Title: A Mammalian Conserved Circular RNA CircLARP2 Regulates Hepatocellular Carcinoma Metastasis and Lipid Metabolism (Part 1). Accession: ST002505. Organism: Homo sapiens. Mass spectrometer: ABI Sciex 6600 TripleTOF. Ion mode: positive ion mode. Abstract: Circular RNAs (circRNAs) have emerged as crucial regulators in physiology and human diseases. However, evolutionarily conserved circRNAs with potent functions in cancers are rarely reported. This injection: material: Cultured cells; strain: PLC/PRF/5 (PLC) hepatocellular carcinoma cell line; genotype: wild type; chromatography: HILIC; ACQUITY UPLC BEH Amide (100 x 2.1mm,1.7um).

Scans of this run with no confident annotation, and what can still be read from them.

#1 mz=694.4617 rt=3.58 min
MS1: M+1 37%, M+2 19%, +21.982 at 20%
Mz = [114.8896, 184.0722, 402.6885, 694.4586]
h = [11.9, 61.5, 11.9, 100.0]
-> Probably PS 29:0, C35H68NO10P, as [M+H]+. This scan alone may not settle the call. Estimated probability 0.86.
Assigned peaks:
- 184.0722 = C5H15NO4P+
- 694.4586 = C35H69NO10P+ (precursor)

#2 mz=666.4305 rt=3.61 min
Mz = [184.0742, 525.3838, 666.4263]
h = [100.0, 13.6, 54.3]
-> Ion formula probably C33H65NO10P+. Likely class: Glycerophospholipids. This scan alone may not settle the call. Estimated probability 0.78.

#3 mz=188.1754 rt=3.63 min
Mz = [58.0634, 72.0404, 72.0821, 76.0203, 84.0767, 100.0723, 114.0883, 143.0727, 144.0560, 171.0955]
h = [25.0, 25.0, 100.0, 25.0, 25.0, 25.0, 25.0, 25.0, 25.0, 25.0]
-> Ion C9H22N3O+, likely [M+H]+ of C9H21N3O; structure open. Much of the strong signal is not assigned to this ion. The spectrum may be mixed.

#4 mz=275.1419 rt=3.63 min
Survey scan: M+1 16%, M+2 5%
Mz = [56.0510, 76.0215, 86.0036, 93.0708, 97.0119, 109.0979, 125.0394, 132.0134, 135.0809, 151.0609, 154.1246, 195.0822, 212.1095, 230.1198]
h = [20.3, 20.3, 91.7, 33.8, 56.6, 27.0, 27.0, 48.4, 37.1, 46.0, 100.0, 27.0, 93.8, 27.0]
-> Ion C12H23N2O3S+, likely [M+H]+ of C12H22N2O3S; structure open. Likely class: Carboxylic acids and derivatives. Estimated probability 0.78.
Structure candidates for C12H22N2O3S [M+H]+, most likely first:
- NC(=O)CCCCCCCC1NC(C(=O)O)CS1 (in silico) (13%)
- something else (87%)
Assigned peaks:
- 76.0215 = C2H6NS+
- 93.0708 = C7H9+
- 97.0119 = C5H5S+
- 135.0809 = C9H11O+
- 195.0822 = C11H15OS+ (CH8N2O2 lost)
- 212.1095 = C11H18NOS+ (CH5NO2 lost)
- 230.1198 = C11H20NO2S+ (CH3NO lost)

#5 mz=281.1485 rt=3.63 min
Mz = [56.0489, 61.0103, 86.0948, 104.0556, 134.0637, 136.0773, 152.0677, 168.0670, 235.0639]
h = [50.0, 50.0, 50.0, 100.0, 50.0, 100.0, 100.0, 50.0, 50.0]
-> The ion is C14H21N2O4+. This scan alone may not settle the call. Much of the strong signal is not assigned to this ion. The spectrum may be mixed.

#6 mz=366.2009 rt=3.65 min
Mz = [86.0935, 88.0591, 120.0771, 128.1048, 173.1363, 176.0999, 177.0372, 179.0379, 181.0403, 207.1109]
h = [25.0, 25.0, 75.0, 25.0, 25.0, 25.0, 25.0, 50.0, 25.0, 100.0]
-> Ion formula probably C18H28N3O5+. The call may need more than this one scan. Estimated probability 0.63. The spectrum may be mixed.
Assigned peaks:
- 120.0771 = C3H10N3O2+
- 207.1109 = C11H15N2O2+

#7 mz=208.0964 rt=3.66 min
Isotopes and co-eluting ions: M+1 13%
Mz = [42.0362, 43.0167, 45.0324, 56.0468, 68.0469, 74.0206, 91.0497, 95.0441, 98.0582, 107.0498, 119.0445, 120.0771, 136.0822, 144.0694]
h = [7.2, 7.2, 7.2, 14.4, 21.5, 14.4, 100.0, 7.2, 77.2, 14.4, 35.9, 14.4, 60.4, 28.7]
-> Ion formula probably C11H14NO3+. This scan alone may not settle the call. Much of the strong signal is not assigned to this ion.

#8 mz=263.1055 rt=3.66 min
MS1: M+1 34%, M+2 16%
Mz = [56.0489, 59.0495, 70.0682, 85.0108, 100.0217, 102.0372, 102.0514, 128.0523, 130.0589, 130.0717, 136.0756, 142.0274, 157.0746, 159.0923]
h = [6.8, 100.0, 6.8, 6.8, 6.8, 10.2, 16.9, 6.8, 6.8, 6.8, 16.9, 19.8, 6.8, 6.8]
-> By mass alone: 59.0495 C3H7O+, 56.0489 C3H6N+.

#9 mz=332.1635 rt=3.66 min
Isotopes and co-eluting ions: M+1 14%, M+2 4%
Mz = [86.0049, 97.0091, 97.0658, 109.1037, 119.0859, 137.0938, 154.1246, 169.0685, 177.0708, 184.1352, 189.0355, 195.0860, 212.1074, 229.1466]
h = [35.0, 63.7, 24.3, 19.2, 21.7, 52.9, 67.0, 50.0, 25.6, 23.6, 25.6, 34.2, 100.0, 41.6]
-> By mass alone: 119.0859 C9H11+, 97.0658 C6H9O+.

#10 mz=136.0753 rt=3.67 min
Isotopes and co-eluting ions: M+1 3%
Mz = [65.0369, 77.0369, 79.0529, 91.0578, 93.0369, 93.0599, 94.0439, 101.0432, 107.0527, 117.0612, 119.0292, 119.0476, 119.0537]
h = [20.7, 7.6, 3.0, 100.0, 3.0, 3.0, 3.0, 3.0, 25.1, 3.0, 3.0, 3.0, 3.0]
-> The ion is C8H10NO+. This scan alone may not settle the call. Much of the strong signal is not assigned to this ion.

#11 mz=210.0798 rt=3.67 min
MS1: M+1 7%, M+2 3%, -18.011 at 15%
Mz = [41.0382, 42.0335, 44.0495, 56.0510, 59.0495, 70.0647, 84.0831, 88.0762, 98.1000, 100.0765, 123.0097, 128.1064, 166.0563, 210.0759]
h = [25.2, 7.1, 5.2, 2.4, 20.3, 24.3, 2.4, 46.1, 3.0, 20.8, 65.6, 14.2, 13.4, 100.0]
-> Ranked ion formulas (unconfirmed): C7H16NO4S+ (score 0.76, explains 73%). If C7H16NO4S+: peaks explained: 128.1064 C7H14NO+, 123.0097 C3H7O3S+, 100.0765 C5H10NO+, 88.0762 C4H10NO+, 70.0647 C4H8N+, 59.0495 C3H7O+, 44.0495 C2H6N+, 42.0335 C2H4N+, 41.0382 C3H5+. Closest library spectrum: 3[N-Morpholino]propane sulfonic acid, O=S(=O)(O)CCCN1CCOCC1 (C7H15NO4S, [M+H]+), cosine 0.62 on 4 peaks; too weak to name it. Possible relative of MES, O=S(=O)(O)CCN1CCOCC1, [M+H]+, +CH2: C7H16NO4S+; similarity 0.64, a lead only.

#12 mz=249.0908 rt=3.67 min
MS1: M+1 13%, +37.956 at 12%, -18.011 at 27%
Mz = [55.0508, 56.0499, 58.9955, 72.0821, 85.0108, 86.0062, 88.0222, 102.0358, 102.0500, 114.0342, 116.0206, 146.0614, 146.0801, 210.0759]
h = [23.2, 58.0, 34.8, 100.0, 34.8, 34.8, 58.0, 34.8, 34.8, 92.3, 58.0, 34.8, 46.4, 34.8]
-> Ion formula probably C9H17N2O4S+. Likely class: Carboxylic acids and derivatives. This scan alone may not settle the call. Estimated probability 0.71.
Structure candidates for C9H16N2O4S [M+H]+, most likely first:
- 2-[(2-acetamidoacetyl)amino]-4-methylsulfanylbutanoic acid, CSCCC(NC(=O)CNC(C)=O)C(=O)O (11%)
- CSCCC(NC(=O)C(N)C(C)=O)C(=O)O (in silico) (3%)
- something else (86%)
Assigned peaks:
- 56.0499 = C3H6N+
- 58.9955 = C2H3S+
- 85.0108 = C4H5S+
- 86.0062 = C3H4NS+
- 88.0222 = C3H6NS+
- 102.0358 = C4H8NS+
- 146.0801 = C6H12NO3+

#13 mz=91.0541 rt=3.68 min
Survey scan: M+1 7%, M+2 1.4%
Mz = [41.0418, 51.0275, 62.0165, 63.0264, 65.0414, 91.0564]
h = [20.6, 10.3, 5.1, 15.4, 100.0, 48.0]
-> Ion formula probably C7H7+. Possibly formed in the source. Much of the strong signal is not assigned to this ion.

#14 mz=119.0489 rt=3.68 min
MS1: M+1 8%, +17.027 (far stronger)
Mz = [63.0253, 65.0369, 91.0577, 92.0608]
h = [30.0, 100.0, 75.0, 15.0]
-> The ion is C8H7O+. Another ion of the same compound would help confirm this. Much of the strong signal is not assigned to this ion.

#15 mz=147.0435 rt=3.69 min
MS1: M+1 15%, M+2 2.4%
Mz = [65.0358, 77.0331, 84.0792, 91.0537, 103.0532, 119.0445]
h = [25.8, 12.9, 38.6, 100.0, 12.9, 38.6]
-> Mass differences fit CO2 to 103.0532. By mass alone: 84.0792 C5H10N+.

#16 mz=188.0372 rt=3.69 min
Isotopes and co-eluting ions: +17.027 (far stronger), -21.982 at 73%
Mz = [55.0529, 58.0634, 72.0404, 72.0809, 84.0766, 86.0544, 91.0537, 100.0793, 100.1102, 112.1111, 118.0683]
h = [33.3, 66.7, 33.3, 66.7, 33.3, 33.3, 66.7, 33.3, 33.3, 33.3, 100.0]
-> The ion is C7H10NO3S+. Another ion of the same compound would help confirm this. Much of the strong signal is not assigned to this ion.

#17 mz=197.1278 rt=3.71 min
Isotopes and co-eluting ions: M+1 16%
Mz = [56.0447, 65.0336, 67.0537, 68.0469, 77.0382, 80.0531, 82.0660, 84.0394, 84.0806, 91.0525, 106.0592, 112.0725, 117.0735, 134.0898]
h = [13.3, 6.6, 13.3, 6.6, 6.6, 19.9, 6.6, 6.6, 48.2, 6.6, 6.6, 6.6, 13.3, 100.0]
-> The ion is C10H17N2O2+. This scan alone may not settle the call. Much of the strong signal is not assigned to this ion.

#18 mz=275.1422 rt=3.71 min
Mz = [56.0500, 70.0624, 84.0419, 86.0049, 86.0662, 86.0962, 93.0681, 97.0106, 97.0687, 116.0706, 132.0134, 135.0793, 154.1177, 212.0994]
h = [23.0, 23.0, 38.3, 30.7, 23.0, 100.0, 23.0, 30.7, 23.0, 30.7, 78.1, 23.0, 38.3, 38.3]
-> Ion C12H23N2O3S+, likely [M+H]+ of C12H22N2O3S; structure open. Likely class: Carboxylic acids and derivatives. This scan alone may not settle the call. Estimated probability 0.76.
Structure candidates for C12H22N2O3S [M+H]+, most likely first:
- NC(=O)CCCCCCCC1NC(C(=O)O)CS1 (in silico) (11%)
- something else (89%)
Assigned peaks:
- 56.0500 = C3H6N+
- 86.0049 = C3H4NS+
- 86.0962 = C5H12N+
- 97.0106 = C5H5S+
- 116.0706 = C5H10NO2+
- 135.0793 = C9H11O+

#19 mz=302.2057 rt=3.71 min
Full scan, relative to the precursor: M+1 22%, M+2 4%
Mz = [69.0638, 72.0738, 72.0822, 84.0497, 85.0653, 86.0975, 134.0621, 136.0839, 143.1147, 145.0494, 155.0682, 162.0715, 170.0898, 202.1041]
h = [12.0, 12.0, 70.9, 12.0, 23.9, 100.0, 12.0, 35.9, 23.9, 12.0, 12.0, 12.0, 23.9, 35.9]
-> The ion is C14H28N3O4+. This scan alone may not settle the call.

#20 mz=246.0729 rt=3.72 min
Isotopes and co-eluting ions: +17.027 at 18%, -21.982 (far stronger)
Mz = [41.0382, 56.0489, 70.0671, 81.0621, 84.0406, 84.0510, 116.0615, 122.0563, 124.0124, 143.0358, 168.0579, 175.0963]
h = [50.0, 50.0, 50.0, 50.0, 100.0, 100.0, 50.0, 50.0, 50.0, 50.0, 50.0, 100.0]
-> The ion is C11H13NNaO4+. Another ion of the same compound would help confirm this. Estimated probability 0.91.
Assigned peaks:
- 41.0382 = C3H5+
- 56.0489 = C3H6N+
- 84.0406 = C2H7NNaO+
- 122.0563 = C5H9NNaO+

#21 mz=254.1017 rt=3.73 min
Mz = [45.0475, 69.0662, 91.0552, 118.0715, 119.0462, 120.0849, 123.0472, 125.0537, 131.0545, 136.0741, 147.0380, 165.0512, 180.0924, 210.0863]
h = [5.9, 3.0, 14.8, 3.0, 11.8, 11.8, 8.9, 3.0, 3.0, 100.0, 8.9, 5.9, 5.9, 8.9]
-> Ranked ion formulas (unconfirmed): C12H16NO5+ (score 0.75, explains 44%). Top candidate: [M+H]+ of C12H15NO5. If C12H16NO5+: peaks explained: 136.0741 C8H10NO+, 91.0552 C7H7+. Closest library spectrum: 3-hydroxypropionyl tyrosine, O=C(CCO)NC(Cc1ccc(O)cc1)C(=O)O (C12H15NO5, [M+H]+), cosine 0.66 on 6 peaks; too weak to name it.

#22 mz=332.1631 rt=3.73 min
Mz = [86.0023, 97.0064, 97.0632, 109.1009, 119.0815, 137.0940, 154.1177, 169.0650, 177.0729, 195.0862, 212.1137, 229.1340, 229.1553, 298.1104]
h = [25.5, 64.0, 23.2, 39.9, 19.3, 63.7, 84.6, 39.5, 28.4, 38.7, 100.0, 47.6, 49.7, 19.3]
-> Ion formula probably C14H26N3O4S+. The call may need more than this one scan. Estimated probability 0.75.
Structure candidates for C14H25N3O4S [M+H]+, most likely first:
- Cys-Ile-Pro, CCC(C)C(NC(=O)C(N)CS)C(=O)N1CCCC1C(=O)O (20%)
- something else (80%)
Assigned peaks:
- 109.1009 = C8H13+
- 119.0815 = C4H11N2O2+
- 177.0729 = C11H13S+
- 229.1340 = C14H17N2O+
- 229.1553 = C11H21N2O3+

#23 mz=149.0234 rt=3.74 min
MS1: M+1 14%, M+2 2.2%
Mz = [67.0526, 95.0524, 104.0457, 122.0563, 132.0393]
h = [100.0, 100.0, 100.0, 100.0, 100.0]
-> Ion formula probably C8H5O3+. Much of the strong signal is not assigned to this ion.

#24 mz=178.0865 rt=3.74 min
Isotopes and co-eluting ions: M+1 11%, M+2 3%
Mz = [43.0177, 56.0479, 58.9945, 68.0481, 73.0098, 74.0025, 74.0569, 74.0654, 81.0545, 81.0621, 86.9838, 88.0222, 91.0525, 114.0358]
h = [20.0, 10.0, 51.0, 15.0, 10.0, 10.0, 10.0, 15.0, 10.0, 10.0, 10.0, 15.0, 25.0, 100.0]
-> The ion is C10H12NO2+. This scan alone may not settle the call. Much of the strong signal is not assigned to this ion.

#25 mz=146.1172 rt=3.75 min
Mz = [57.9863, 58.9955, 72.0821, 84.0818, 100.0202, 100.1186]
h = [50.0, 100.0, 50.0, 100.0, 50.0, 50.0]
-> Ion formula probably C7H16NO2+. Much of the strong signal is not assigned to this ion. The spectrum may be mixed.

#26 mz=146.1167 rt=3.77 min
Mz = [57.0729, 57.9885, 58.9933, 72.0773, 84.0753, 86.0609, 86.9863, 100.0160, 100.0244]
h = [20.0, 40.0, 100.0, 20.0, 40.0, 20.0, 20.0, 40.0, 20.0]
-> Ion formula probably C7H16NO2+. This scan alone may not settle the call. Much of the strong signal is not assigned to this ion. The spectrum may be mixed.

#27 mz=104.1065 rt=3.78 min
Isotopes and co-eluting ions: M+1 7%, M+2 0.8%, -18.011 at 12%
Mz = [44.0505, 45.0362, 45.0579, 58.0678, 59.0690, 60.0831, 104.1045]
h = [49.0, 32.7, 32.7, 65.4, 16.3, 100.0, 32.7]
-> The ion is C5H14NO+. This scan alone may not settle the call. Much of the strong signal is not assigned to this ion.

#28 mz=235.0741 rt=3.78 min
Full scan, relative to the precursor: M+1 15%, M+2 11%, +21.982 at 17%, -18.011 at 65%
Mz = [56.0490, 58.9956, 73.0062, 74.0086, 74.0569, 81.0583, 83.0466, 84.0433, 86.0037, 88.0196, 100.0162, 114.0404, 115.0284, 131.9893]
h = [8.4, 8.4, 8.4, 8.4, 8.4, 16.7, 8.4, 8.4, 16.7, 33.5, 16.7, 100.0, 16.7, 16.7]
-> Ion formula probably C8H15N2O4S+. The call may need more than this one scan.

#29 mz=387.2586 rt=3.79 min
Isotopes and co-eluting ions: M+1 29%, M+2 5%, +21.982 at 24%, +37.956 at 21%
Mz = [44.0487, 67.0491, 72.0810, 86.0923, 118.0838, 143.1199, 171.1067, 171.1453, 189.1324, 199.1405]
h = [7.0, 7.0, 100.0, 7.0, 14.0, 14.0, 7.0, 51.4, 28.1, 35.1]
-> The ion is C18H35N4O5+. This scan alone may not settle the call. Much of the strong signal is not assigned to this ion.
